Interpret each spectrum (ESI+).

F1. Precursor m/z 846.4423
strong (>30%): 415.2115 [C24H31O6+] 119.0863 437.1934 [C26H29O6+] 432.2337 416.2125
medium (5-30%): 281.1389 [C15H21O5+] 135.0823 129.0529 269.1181 [C17H17O3+] 843.3763 247.8667 533.3059 [C37H41O3+] 115.0572
weak (<5%): 417.2224 [C31H29O+] 843.4734 826.5316 120.0929 747.6519 263.1255 [C15H19O4+] 799.7460 131.0831 130.0531
Interpretation: Tentative composition C48H64NO12+. Another ion of the same compound would help confirm this. Retention time: 315 s.

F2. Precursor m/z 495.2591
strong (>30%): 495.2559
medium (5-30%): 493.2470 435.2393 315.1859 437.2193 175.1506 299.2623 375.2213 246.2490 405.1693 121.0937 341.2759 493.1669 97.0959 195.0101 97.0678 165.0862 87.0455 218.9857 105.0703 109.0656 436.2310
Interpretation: Mass differences fit C2H4O2 to 435.2393. Small ions: 105.0703 C8H9+. Retention time: 327 s.

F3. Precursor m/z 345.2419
strong (>30%): 345.2421 [C22H33O3+ (precursor)]
medium (5-30%): 97.0659 109.0652 [C7H9O+] 271.2045 [C19H27O+ (C3H6O2 lost)]
weak (<5%): 299.2353 [C21H31O+ (CH2O2 lost)] 253.1949 [C19H25+ (C3H8O3 lost)] 327.2334 281.2251 [C21H29+ (CH2O2 + H2O lost)] 123.0805 [C8H11O+] 175.1495 177.1306 110.0683 309.2220 [C22H29O+ (2 H2O lost)] 81.0701 [C6H9+] 121.0992 300.2447 147.1173 [C11H15+] 159.1151 254.1994 135.1151 325.2544 185.1354
Interpretation: Composition C22H33O3+; not identified further. Class: Steroids and steroid derivatives. Retention time: 323 s.

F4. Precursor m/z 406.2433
strong (>30%): 149.1330 [C11H17+] 329.1939 [C17H29O6+ (C2H7NO2 lost)]
medium (5-30%): 93.0692 [C7H9+] 269.1684 247.9785 388.2862 107.9489 346.7497 136.9348 352.2020 105.0691 [C8H9+] 171.1321 386.2372 122.1039 399.2345 134.0675 267.1859 370.3126 227.1681 262.0717 391.1900 350.2925
Interpretation: Tentative composition C19H36NO8+. Retention time: 318 s.

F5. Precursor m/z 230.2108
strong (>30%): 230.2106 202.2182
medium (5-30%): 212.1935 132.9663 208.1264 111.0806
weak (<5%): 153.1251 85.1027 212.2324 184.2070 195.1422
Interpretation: Tentative composition C13H28NO2+. This scan alone may not settle the call. Retention time: 313 s.

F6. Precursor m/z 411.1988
strong (>30%): 411.1991 [C19H32NaO8+ (precursor)]
medium (5-30%): 351.1790 149.1318 [C11H17+] 107.0866 409.2170 93.0702 [C7H9+]
weak (<5%): 405.1599 352.1765 121.0929 92.0378 121.1102 387.1432 397.6826 409.2629 96.0966 171.1386 [C10H19O2+] 217.1218 [C14H17O2+] 167.1419 [C11H19O+] 209.1290 343.1439 183.9550 371.0994
Interpretation: Tentative composition C19H32NaO8+. This scan alone may not settle the call. Retention time: 320 s.

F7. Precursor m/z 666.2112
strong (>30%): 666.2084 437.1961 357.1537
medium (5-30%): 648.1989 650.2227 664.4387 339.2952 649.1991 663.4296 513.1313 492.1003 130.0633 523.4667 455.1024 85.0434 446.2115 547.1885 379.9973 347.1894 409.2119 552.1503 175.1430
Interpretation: Candidate ion formulas, none certain: C29H42NNaO11PS+ (69% of fragment height). Mass differences fit H2O to 648.1989. Retention time: 316 s.

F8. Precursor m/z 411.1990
strong (>30%): 411.1991 [C19H32NaO8+ (precursor)] 409.2180
medium (5-30%): 351.1780 [C17H28NaO6+ (C2H4O2 lost)] 291.1572 149.1330 [C11H17+] 405.1561 119.0849 [C9H11+]
weak (<5%): 107.0852 [C8H11+] 367.1777 194.1080 352.1767 250.1205 229.1591 [C16H21O+] 81.0335 [C5H5O+] 150.1351 401.1383 400.2578 189.1586 205.1093 383.2998 164.0307 233.9651
Interpretation: Likely formula C19H32O8 ([M+Na]+, ion C19H32NaO8+). Retention time: 317 s.

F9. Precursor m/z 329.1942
strong (>30%): 149.1332 [C11H17+]
medium (5-30%): 93.0717 150.1371 281.1420 139.1167 107.0512 107.0842 171.0053 209.1484 203.1423 [C14H19O+] 96.0916 121.1038 80.0599 119.0881 204.0172 288.1566 327.1909 81.0726 87.0272 95.0739
weak (<5%): 271.2052 189.1621 [C14H21+]
Interpretation: Tentative composition C17H29O6+. This scan alone may not settle the call. Retention time: 319 s.

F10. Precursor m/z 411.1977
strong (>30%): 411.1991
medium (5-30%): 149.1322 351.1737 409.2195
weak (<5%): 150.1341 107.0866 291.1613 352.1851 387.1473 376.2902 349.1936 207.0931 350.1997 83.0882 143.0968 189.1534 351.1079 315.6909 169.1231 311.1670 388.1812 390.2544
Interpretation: Tentative composition C19H32NaO8+. This scan alone may not settle the call. Retention time: 318 s.

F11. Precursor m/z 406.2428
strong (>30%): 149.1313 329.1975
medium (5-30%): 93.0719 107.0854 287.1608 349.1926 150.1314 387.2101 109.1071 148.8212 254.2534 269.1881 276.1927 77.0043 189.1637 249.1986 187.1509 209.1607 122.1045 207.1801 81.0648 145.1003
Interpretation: Tentative composition C19H36NO8+. Retention time: 320 s.

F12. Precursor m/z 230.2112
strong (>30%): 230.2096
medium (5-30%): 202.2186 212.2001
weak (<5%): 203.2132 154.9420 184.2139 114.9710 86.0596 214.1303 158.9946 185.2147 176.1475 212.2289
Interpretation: Tentative composition C13H28NO2+. Retention time: 314 s.

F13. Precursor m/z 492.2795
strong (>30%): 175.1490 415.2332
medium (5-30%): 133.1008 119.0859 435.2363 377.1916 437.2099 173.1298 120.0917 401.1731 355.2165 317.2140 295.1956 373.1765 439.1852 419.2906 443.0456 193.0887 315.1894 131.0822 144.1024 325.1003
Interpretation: Composition C23H42NO10+; not identified further. This scan alone may not settle the call. Retention time: 331 s.

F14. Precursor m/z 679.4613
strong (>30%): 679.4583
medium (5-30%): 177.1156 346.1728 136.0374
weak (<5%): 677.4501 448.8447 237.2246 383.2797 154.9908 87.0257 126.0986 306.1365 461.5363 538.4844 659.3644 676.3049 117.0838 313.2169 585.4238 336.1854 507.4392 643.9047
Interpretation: Tentative composition C33H68NaO12+. Another ion of the same compound would help confirm this. Retention time: 319 s.

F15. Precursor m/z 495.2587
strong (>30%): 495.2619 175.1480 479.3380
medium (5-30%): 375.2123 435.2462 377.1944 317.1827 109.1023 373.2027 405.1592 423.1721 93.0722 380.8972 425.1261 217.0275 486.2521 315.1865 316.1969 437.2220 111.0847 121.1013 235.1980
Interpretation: Small ions: 121.1013 C9H13+. Retention time: 326 s.

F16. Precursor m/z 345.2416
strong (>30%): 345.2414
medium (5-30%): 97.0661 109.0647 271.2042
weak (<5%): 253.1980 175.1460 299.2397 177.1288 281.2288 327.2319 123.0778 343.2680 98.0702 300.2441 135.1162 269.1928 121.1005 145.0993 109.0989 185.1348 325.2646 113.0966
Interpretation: Composition C22H33O3+; not identified further. This scan alone may not settle the call. Retention time: 321 s.

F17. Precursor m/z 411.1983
strong (>30%): 411.1989 [C19H32NaO8+ (precursor)]
medium (5-30%): 149.1306 351.1765 [C17H28NaO6+ (C2H4O2 lost)] 409.2204
weak (<5%): 121.1040 150.1379 107.0854 [C8H11+] 352.1776 291.1499 339.2194 346.3117 231.1333 329.1982 409.3393 81.0696 [C6H9+] 93.0671 349.1972 [C18H30NaO5+ (CH2O3 lost)] 371.1777 402.3906 407.1700 79.0527 277.2135 [C16H30NaO2+]
Interpretation: Likely formula C19H32O8 ([M+Na]+, ion C19H32NaO8+). This scan alone may not settle the call. Retention time: 319 s.

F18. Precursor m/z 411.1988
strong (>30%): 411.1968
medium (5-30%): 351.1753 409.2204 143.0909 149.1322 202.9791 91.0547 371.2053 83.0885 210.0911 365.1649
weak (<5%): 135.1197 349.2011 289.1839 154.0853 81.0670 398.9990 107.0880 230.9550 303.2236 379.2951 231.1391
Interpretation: Tentative composition C19H32NaO8+. Retention time: 313 s.

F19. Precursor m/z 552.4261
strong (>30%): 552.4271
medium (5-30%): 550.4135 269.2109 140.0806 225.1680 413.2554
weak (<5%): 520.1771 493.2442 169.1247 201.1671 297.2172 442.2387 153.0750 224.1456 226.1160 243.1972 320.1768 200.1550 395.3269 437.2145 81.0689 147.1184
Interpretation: Small ions: 81.0689 C6H9+. Retention time: 327 s.

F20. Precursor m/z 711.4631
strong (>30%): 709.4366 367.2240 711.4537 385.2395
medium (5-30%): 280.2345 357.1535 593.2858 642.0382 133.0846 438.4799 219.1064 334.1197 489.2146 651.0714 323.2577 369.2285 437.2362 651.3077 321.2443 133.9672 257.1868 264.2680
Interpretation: Tentative composition C44H64NaO6+. Another ion of the same compound would help confirm this. Retention time: 323 s.

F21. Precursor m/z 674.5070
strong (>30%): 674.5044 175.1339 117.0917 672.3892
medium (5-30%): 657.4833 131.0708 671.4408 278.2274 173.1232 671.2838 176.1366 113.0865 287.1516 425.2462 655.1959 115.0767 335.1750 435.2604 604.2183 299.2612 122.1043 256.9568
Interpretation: Tentative composition C33H72NO12+. This scan alone may not settle the call. Retention time: 322 s.

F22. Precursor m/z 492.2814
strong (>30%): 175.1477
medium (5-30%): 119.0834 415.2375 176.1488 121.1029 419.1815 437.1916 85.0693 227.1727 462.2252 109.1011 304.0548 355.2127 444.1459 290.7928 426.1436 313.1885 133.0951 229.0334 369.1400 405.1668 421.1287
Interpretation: Composition C23H42NO10+; not identified further. This scan alone may not settle the call. Retention time: 330 s.

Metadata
Organism or sample type: Homo sapiens
Instrument: maXis
Study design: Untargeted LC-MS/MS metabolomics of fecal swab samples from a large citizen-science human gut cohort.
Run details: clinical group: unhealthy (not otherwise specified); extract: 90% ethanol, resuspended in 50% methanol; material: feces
Dataset: AmericanGut3K dataset
Tags: Fecal
